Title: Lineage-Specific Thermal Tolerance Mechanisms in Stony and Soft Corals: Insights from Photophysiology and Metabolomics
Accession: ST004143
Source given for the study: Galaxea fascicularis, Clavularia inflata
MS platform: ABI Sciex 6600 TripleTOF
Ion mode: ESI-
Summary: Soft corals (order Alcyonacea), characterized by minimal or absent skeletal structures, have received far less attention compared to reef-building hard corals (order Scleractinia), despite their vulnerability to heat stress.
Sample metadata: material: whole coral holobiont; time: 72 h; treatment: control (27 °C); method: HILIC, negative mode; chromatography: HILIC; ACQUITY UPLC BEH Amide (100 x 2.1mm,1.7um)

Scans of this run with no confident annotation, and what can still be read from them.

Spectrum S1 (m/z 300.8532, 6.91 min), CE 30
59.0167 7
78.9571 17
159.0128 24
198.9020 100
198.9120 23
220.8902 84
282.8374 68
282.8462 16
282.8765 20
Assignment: Reads as inorganic or metal-containing ion. This scan alone may not settle the call. (p = 0.77)

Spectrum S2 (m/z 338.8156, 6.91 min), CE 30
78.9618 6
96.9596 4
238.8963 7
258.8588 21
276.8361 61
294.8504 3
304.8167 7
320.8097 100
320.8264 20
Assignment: Reads as inorganic or metal-containing ion. (p = 0.80)

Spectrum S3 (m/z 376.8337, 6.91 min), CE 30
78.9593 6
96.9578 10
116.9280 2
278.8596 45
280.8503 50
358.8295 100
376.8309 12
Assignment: Reads as inorganic or metal-containing ion. (p = 0.80)

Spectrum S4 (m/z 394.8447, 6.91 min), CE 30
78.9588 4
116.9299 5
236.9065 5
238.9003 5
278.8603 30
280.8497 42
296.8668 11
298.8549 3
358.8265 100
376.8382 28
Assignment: Reads as inorganic or metal-containing ion. (p = 0.80)

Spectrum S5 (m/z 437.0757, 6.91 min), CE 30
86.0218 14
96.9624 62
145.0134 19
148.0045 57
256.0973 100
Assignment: Ranked ion formulas (unconfirmed): C19H19Cl2N4O4- 0.11. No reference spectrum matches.

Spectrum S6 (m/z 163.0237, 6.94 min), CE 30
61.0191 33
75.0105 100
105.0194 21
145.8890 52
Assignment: Best ion formula, uncertain: C5H7O6-. (p = 0.51).
Fragment ions: 105.0194 = C3H5O4-; 75.0105 = C2H3O3-

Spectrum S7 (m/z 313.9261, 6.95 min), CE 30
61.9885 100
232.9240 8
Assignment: Reads as inorganic or metal-containing ion. This scan alone may not settle the call. (p = 0.78)

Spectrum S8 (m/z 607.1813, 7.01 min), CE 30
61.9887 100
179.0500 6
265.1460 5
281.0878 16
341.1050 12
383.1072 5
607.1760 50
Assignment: Formula: undetermined. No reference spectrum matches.

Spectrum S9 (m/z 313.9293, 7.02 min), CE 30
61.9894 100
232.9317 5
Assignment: Reads as inorganic or metal-containing ion. This scan alone may not settle the call. (p = 0.78)

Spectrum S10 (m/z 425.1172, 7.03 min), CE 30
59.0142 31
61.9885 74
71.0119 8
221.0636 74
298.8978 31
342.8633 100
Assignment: Fragments with one fitting formula: 71.0119 C3H3O2-, 59.0142 C2H3O2-. Formula: undetermined. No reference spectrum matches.

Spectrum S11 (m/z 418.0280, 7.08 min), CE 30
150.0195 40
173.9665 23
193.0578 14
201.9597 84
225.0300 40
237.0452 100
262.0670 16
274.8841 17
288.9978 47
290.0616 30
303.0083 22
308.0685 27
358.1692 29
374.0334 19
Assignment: Ranked ion formulas (unconfirmed): C15H11F3N3O6S- 0.08. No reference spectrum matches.

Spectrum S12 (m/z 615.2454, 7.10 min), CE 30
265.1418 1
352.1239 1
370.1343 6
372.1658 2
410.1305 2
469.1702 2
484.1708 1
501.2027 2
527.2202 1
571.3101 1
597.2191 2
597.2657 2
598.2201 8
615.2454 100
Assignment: Mass differences fit NH3 to 598.2201. Ranked ion formulas (unconfirmed): C26H39N4O13- 0.26; C30H39N4O8S- 0.18; C38H35N2O6- 0.10. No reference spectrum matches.

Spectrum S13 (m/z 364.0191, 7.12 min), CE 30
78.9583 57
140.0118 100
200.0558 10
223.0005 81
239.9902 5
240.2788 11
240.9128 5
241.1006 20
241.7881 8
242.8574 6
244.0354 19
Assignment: Mass differences fit C2H8NO4P to 223.0005. Ranked ion formulas (unconfirmed): C8H16NO11P2- 0.52; C15H11NO8P- 0.24. Top candidate: [M-H]- of C8H17NO11P2. Assuming C8H16NO11P2-: main product ions: 240.9128 H3O11P2-, 239.9902 C5H7NO8P-, 223.0005 C6H8O7P-, 200.0558 C8H10NO5-, 140.0118 C2H7NO4P-, 78.9583 O3P-. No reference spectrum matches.

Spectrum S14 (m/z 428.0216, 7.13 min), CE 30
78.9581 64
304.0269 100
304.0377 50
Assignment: Best ion formula, uncertain: C11H16N3O11P2-. May be an in-source fragment. (p = 0.83).
Fragment ions: 78.9581 = O3P-

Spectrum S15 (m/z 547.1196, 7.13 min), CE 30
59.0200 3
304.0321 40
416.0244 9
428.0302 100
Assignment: Best ion formula, uncertain: C16H29N4O13P2-. This ion alone may not settle the call.

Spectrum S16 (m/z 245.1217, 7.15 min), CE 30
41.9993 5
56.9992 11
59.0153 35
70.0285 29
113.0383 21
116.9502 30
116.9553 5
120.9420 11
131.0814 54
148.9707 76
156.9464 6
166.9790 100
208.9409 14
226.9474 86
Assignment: Fragments with one fitting formula: 70.0285 C3H4NO-, 59.0153 C2H3O2-, 56.9992 C2HO2-. Formula: undetermined. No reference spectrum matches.

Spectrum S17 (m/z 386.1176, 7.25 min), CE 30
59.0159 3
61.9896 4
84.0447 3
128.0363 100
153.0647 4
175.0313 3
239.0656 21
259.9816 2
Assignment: Ion C15H20N3O9-, likely [M-H]- of C15H21N3O9; structure open. This scan alone may not settle the call. (p = 0.75).
Fragment ions: 239.0656 = C10H11N2O5-; 128.0363 = C5H6NO3-
Ranked candidates for C15H21N3O9 [M-H]-: 0.07 O=C(O)CCC(NC(=O)C(CCC(=O)O)NC(=O)C1CCC(=O)N1)C(=O)O (in silico); 0.05 NC(CCC(=O)O)C(=O)NC(CCC(=O)O)C(=O)N1C(=O)CCC1C(=O)O (in silico); 0.88 something else

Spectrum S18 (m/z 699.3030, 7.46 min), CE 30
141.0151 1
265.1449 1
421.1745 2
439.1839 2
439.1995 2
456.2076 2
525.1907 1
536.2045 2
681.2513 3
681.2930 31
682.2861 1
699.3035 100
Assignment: Mass differences fit H2O to 681.2930. Ranked ion formulas (unconfirmed): C35H47N4O9S- 0.13. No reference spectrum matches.

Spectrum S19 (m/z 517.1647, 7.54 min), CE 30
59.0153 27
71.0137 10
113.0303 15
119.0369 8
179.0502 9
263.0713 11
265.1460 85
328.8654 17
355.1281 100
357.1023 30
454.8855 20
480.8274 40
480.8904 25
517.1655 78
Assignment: Fragments with one fitting formula: 71.0137 C3H3O2-, 59.0153 C2H3O2-. Formula: undetermined. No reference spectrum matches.

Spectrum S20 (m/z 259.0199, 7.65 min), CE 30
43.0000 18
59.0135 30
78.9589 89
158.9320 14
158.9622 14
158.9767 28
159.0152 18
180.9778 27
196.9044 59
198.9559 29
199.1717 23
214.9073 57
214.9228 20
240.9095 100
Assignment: Best ion formula, uncertain: C6H12O9P-. This scan alone may not settle the call. Much of the strong signal is not assigned to this ion. The spectrum may be mixed.

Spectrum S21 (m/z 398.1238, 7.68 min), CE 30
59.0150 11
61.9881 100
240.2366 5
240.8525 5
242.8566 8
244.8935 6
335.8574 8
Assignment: Fragments with one fitting formula: 59.0150 C2H3O2-. Ranked ion formulas (unconfirmed): C21H20NO7- 0.36. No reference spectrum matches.

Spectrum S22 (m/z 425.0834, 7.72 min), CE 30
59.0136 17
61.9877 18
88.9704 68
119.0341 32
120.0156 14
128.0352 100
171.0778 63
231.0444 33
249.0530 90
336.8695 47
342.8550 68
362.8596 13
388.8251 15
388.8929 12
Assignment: Mass differences fit C6H8O6 to 249.0530. Fragments with one fitting formula: 59.0136 C2H3O2-. Formula: undetermined. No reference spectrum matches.

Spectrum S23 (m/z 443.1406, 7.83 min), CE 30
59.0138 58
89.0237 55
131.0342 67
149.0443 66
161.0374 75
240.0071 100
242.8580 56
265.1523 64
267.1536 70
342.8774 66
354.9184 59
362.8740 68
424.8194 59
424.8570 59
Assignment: Fragments with one fitting formula: 89.0237 C3H5O3-, 59.0138 C2H3O2-. Often a marker: 89.0237 (lactate); isomers are possible. Formula: undetermined. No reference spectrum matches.

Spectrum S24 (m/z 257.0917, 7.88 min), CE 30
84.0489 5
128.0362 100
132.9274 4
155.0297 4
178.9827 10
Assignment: Best ion formula, uncertain: C14H13N2O3-. (p = 0.63).
Fragment ions: 128.0362 = C5H6NO3-
Ranked candidates for C14H14N2O3 [M-H]-: 0.46 1-(1H-indol-3-ylmethyl)-5-oxopyrrolidine-2-carboxylic acid, O=C(O)C1CCC(=O)N1Cc1c[nH]c2ccccc12; 0.54 something else

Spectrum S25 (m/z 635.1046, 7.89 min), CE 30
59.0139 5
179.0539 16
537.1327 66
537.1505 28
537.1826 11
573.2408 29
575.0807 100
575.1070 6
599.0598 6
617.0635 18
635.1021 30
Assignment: Mass differences fit C2H4O2 to 575.0807, H3PO4 to 537.1327. Fragments with one fitting formula: 59.0139 C2H3O2-. Formula: undetermined. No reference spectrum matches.

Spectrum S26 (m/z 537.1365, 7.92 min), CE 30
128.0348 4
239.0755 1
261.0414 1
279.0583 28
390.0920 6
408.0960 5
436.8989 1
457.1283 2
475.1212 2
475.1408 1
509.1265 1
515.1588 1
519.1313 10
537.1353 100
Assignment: Mass differences fit H2O to 519.1313, C5H7NO3 to 408.0960. Formula: undetermined. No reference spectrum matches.

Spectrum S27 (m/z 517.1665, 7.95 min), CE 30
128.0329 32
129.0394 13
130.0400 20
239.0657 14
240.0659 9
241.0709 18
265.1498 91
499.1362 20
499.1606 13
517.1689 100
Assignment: Best ion formula, uncertain: C20H27N4O12-. The selected precursor is its M+2 isotope peak. (p = 0.72)

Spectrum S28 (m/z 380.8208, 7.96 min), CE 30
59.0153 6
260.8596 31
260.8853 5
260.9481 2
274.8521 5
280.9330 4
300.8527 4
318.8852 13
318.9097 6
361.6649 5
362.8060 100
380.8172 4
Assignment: Reads as inorganic or metal-containing ion. (p = 0.80)

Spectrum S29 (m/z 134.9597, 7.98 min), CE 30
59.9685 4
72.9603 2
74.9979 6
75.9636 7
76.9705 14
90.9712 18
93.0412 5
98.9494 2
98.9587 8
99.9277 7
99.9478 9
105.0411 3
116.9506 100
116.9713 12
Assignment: Mass differences fit H2O to 116.9506, CO2 to 90.9712. Formula: undetermined. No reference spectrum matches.
